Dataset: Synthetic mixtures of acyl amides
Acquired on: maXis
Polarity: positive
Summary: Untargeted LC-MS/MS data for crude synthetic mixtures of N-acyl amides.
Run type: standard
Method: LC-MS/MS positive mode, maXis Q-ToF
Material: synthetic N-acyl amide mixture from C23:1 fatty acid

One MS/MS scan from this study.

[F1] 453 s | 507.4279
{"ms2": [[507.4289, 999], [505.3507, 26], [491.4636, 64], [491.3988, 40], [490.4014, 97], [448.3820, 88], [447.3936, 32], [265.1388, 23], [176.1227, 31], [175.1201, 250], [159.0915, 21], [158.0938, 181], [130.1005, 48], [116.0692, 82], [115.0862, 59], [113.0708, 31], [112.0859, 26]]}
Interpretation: C29H55N4O3+; most likely C29H54N4O3 as [M+H]+. No structure assigned. Estimated probability 0.73.
Peak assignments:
113.0708: C5H9N2O+
115.0862: C5H11N2O+
159.0915: C10H11N2+
175.1201: C6H15N4O2+
490.4014: C29H52N3O3+ loss of NH3
507.4289: C29H55N4O3+ (precursor)
